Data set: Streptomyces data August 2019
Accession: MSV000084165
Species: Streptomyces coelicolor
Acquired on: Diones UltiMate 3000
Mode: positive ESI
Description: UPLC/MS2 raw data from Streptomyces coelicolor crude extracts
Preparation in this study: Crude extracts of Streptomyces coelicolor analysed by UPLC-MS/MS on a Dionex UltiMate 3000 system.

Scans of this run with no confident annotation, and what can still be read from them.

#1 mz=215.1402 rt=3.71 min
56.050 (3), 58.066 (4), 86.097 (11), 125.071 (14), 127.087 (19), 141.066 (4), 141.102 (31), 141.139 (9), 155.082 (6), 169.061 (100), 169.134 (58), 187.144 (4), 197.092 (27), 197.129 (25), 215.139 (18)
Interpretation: Ion formula probably C10H19N2O3+.
Assigned peaks: 215.139 precursor; 197.129 C10H17N2O2+; 169.134 C9H17N2O+; 155.082 C7H11N2O2+; 141.139 C8H17N2+; 141.102 C7H13N2O+; 127.087 C6H11N2O+; 125.071 C6H9N2O+; 86.097 C5H12N+; 58.066 C3H8N+
Chance of each structure for C10H18N2O3 [M+H]+: CC(C)CC1NC(=O)C(C(C)O)NC1=O: 14%; 3-butan-2-yl-6-(1-hydroxyethyl)piperazine-2,5-dione, CCC(C)C1NC(=O)C(C(C)O)NC1=O (in silico): 3%; other: 83%

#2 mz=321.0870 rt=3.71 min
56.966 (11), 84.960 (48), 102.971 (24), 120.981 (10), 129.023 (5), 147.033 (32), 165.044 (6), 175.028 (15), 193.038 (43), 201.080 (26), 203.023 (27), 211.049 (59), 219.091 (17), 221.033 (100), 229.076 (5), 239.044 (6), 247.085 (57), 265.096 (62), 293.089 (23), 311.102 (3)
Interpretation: Reads as calcium adduct ion (CaC11H21O8+).

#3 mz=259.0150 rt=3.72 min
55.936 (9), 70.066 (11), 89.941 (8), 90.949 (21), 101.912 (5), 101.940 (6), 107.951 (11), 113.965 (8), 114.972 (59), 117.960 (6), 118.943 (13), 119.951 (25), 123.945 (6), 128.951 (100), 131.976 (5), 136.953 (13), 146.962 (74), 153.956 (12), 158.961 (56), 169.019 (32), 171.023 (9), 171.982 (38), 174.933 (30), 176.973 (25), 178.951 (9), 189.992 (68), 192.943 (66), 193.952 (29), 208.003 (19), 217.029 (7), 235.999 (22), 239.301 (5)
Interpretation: Reads as inorganic or metal-containing ion.

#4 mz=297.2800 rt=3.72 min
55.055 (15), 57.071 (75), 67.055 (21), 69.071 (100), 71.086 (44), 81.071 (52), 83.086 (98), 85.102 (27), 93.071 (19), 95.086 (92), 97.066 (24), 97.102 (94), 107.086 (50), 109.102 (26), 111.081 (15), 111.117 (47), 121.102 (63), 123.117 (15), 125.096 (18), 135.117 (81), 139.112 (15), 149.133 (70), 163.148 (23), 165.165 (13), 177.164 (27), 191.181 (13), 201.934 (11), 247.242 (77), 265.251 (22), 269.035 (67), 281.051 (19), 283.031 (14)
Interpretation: A weak lead: FA 18:1 methyl ester, C19H36O2, [M+H]+.
Assigned peaks: 247.242 C18H31+; 165.165 C12H21+; 163.148 C12H19+; 149.133 C11H17+; 139.112 C9H15O+; 135.117 C10H15+; 125.096 C8H13O+; 123.117 C9H15+; 121.102 C9H13+; 111.117 C8H15+; 111.081 C7H11O+; 109.102 C8H13+; 107.086 C8H11+; 97.102 C7H13+; 97.066 C6H9O+; 95.086 C7H11+; 93.071 C7H9+; 85.102 C6H13+; 83.086 C6H11+; 81.071 C6H9+; 71.086 C5H11+; 69.071 C5H9+; 67.055 C5H7+; 57.071 C4H9+; 55.055 C4H7+

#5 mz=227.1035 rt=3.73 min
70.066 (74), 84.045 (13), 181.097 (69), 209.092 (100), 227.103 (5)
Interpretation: [M+H]+ of C10H14N2O4; a weak lead is Cyclo(Pro-Glu), O=C(O)CCC1NC(=O)C2CCCN2C1=O or something close to it.
Assigned peaks: 227.103 precursor; 209.092 C10H13N2O3+; 181.097 C9H13N2O2+; 84.045 C4H6NO+; 70.066 C4H8N+
Chance of each structure for C10H14N2O4 [M+H]+: Cyclo(Pro-Glu), O=C(O)CCC1NC(=O)C2CCCN2C1=O: 59%; PyroGlu-Pro, O=C1CCC(C(=O)N2CCCC2C(=O)O)N1: 4%; O=C(O)C1CCC(=O)N1C(=O)C1CCCN1: 3%; other: 34%

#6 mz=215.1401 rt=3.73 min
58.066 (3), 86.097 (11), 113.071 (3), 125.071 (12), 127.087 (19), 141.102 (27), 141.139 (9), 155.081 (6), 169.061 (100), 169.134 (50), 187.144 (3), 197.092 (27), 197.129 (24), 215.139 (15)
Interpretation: Ion formula probably C10H19N2O3+.
Assigned peaks: 215.139 precursor; 197.129 C10H17N2O2+; 169.134 C9H17N2O+; 155.081 C7H11N2O2+; 141.139 C8H17N2+; 141.102 C7H13N2O+; 127.087 C6H11N2O+; 125.071 C6H9N2O+; 86.097 C5H12N+
Chance of each structure for C10H18N2O3 [M+H]+: CC(C)CC1NC(=O)C(C(C)O)NC1=O: 14%; 3-butan-2-yl-6-(1-hydroxyethyl)piperazine-2,5-dione, CCC(C)C1NC(=O)C(C(C)O)NC1=O (in silico): 3%; other: 83%

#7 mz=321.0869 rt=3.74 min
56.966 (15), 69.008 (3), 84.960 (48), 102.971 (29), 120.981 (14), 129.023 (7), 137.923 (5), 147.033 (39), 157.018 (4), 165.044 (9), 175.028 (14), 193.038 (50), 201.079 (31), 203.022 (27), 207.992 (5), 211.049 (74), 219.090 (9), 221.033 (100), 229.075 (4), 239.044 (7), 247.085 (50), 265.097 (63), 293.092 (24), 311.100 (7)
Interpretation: Reads as calcium adduct ion (CaC11H21O8+).

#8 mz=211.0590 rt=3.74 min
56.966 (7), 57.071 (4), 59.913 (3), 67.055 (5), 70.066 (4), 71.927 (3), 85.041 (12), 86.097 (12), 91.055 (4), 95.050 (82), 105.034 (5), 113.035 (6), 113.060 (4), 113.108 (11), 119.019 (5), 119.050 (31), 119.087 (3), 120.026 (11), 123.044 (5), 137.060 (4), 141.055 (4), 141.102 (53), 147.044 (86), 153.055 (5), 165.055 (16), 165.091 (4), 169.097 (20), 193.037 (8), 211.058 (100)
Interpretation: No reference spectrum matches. Formula: undetermined. Fragments with one fitting formula: 95.050 C6H7O+, 85.041 C3H5N2O+, 67.055 C5H7+.

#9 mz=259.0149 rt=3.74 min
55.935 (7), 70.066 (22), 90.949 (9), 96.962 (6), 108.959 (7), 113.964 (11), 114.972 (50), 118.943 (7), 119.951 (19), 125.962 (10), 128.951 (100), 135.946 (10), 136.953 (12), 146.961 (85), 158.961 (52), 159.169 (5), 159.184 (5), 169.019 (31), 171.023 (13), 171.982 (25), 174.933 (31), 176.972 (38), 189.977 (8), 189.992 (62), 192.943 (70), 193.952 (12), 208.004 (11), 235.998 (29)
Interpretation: Reads as inorganic or metal-containing ion.

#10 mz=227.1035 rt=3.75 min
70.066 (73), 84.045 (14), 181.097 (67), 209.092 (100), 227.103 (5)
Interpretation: [M+H]+ of C10H14N2O4; a weak lead is Cyclo(Pro-Glu), O=C(O)CCC1NC(=O)C2CCCN2C1=O or something close to it.
Assigned peaks: 227.103 precursor; 209.092 C10H13N2O3+; 181.097 C9H13N2O2+; 84.045 C4H6NO+; 70.066 C4H8N+
Chance of each structure for C10H14N2O4 [M+H]+: Cyclo(Pro-Glu), O=C(O)CCC1NC(=O)C2CCCN2C1=O: 59%; PyroGlu-Pro, O=C1CCC(C(=O)N2CCCC2C(=O)O)N1: 4%; O=C(O)C1CCC(=O)N1C(=O)C1CCCN1: 3%; other: 34%

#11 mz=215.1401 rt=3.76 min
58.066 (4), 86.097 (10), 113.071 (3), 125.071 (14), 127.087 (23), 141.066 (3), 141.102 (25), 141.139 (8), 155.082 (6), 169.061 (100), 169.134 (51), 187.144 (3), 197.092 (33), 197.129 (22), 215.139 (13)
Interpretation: Ion formula probably C10H19N2O3+.
Assigned peaks: 215.139 precursor; 197.129 C10H17N2O2+; 169.134 C9H17N2O+; 155.082 C7H11N2O2+; 141.139 C8H17N2+; 141.102 C7H13N2O+; 127.087 C6H11N2O+; 125.071 C6H9N2O+; 86.097 C5H12N+
Chance of each structure for C10H18N2O3 [M+H]+: CC(C)CC1NC(=O)C(C(C)O)NC1=O: 14%; 3-butan-2-yl-6-(1-hydroxyethyl)piperazine-2,5-dione, CCC(C)C1NC(=O)C(C(C)O)NC1=O (in silico): 3%; other: 83%

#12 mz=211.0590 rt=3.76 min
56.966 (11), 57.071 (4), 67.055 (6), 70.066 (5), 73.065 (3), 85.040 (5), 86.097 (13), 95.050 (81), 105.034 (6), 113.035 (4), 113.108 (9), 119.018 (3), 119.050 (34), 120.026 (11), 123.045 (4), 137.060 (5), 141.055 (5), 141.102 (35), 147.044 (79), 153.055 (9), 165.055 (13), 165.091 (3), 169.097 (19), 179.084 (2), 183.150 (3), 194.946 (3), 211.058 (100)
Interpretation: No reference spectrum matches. Formula: undetermined. Fragments with one fitting formula: 95.050 C6H7O+, 85.040 C3H5N2O+, 67.055 C5H7+.

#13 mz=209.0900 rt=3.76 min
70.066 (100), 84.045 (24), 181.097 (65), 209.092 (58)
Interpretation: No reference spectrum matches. Formula: undetermined. Fragments with one fitting formula: 84.045 C4H6NO+, 70.066 C4H8N+.

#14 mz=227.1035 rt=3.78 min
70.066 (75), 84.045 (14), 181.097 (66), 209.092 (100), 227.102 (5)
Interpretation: [M+H]+ of C10H14N2O4; a weak lead is Cyclo(Pro-Glu), O=C(O)CCC1NC(=O)C2CCCN2C1=O or something close to it.
Assigned peaks: 227.102 precursor; 209.092 C10H13N2O3+; 181.097 C9H13N2O2+; 84.045 C4H6NO+; 70.066 C4H8N+
Chance of each structure for C10H14N2O4 [M+H]+: Cyclo(Pro-Glu), O=C(O)CCC1NC(=O)C2CCCN2C1=O: 59%; PyroGlu-Pro, O=C1CCC(C(=O)N2CCCC2C(=O)O)N1: 4%; O=C(O)C1CCC(=O)N1C(=O)C1CCCN1: 3%; other: 34%

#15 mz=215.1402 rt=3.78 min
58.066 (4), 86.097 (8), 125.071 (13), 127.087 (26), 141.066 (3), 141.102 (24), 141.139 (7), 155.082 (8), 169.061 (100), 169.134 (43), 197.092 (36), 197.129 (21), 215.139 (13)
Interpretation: Ion formula probably C10H19N2O3+.

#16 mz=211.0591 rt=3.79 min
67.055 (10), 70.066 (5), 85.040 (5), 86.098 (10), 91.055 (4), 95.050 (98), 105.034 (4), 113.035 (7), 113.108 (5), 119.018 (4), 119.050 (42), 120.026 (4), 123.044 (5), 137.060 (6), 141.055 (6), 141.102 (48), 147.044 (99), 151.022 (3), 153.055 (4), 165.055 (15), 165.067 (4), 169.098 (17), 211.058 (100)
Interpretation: The ion is C8H12NaO5+. This ion alone may not settle the call.
